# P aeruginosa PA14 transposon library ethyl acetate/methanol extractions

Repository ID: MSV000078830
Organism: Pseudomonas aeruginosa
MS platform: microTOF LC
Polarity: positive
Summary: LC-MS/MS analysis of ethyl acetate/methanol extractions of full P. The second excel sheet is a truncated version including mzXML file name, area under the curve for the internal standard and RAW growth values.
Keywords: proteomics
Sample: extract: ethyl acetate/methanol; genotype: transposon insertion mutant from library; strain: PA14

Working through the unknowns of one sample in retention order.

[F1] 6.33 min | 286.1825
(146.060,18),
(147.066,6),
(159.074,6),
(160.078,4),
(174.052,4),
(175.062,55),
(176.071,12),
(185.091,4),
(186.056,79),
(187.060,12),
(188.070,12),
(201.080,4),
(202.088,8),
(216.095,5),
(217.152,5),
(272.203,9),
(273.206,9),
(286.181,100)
Ion formula probably C18H24NO2+.
Peak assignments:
146.060 = C9H8NO+
176.071 = C10H10NO2+
186.056 = C11H8NO2+
188.070 = C11H10NO2+ (loss of C7H14)
202.088 = C12H12NO2+ (loss of C6H12)
Candidates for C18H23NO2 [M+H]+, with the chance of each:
1-hydroxy-2-(non-1-en-1-yl)quinolin-4-one, CCCCCCCC=Cc1cc(=O)c2ccccc2n1O 15%
1-hydroxy-2-[(E)-non-2-enyl]quinolin-4-one, CCCCCCC=CCc1cc(=O)c2ccccc2n1O 5%
none of these 80%

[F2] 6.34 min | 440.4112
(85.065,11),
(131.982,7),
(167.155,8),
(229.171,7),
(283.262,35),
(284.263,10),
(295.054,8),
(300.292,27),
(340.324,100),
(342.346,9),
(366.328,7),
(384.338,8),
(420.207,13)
C27H54NO3+; most likely C27H53NO3 as [M+H]+. No structure assigned. This scan alone may not settle the call.
Peak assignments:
85.065 = C5H9O+
283.262 = C18H35O2+
300.292 = C18H38NO2+
340.324 = C21H42NO2+
Candidates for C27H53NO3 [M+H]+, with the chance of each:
CCCCCCCCCCCCCCCC(=O)OCCN1C(C)(C)CC(O)CC1(C)C (in silico) 18%
none of these 82%

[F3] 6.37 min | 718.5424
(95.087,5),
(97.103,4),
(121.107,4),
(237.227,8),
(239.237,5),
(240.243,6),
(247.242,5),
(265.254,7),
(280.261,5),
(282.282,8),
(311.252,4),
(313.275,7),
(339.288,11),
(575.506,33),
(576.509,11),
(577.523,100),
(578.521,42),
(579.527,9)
C39H77NO8P+; most likely C39H76NO8P as [M+H]+. No structure assigned.
Peak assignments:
95.087 = C7H11+
97.103 = C7H13+
239.237 = C16H31O+
247.242 = C18H31+
265.254 = C18H33O+
280.261 = C18H34NO+
282.282 = C18H36NO+
313.275 = C19H37O3+
339.288 = C21H39O3+
575.506 = C37H67O4+
577.523 = C37H69O4+

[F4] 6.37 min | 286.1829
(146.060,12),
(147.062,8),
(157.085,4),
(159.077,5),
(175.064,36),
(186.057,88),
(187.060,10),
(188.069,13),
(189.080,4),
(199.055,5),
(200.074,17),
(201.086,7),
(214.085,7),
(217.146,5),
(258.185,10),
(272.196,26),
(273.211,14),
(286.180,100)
Ion formula probably C18H24NO2+. This scan alone may not settle the call.
Peak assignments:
146.060 = C9H8NO+
186.057 = C11H8NO2+
188.069 = C11H10NO2+ (loss of C7H14)
214.085 = C13H12NO2+ (loss of C5H12)
258.185 = C17H24NO+ (loss of CO)
286.180 = C18H24NO2+ precursor
Candidates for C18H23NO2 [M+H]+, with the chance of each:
1-hydroxy-2-(non-1-en-1-yl)quinolin-4-one, CCCCCCCC=Cc1cc(=O)c2ccccc2n1O 22%
1-hydroxy-2-[(E)-non-2-enyl]quinolin-4-one, CCCCCCC=CCc1cc(=O)c2ccccc2n1O 4%
3-(3-cyclohexylpropyl)-4-hydroxy-1H-quinolin-2-one, O=c1[nH]c2ccccc2c(O)c1CCCC1CCCCC1 4%
none of these 70%

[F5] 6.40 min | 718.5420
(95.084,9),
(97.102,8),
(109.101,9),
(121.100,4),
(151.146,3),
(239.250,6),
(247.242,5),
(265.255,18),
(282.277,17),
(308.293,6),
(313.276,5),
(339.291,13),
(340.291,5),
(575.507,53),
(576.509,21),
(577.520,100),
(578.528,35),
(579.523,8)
Likely the lipid PE 34:1 (C39H76NO8P, [M+H]+).
Peak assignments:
95.084 = C7H11+
97.102 = C7H13+
109.101 = C8H13+
247.242 = C18H31+
265.255 = C18H33O+
282.277 = C18H36NO+
308.293 = C20H38NO+
339.291 = C21H39O3+
575.507 = C37H67O4+
577.520 = C37H69O4+
578.528 = C33H73NO4P+

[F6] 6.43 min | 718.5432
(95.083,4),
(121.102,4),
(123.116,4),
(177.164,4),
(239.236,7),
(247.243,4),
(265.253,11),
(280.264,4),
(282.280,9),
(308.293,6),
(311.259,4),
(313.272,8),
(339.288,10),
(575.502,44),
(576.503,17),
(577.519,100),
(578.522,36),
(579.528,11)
Likely the lipid PE 34:1 (C39H76NO8P, [M+H]+).
Peak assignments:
239.236 = C16H31O+
247.243 = C18H31+
265.253 = C18H33O+
282.280 = C18H36NO+
308.293 = C20H38NO+
313.272 = C19H37O3+
339.288 = C21H39O3+
575.502 = C37H67O4+
577.519 = C37H69O4+

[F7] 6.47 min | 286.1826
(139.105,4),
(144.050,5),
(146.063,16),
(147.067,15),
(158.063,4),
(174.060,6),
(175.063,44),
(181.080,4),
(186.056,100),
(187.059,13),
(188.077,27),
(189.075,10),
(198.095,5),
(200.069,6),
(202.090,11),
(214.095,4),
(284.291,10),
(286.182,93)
Probably not a sample metabolite as such: calcium adduct ion, CaC17H28N+.

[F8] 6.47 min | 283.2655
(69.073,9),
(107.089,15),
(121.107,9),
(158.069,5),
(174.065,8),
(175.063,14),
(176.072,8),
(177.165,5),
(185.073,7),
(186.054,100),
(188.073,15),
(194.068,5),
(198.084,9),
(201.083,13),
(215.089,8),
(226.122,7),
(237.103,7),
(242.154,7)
Ion formula probably C18H35O2+. This scan alone may not settle the call. Much of the strong signal is not assigned to this ion.
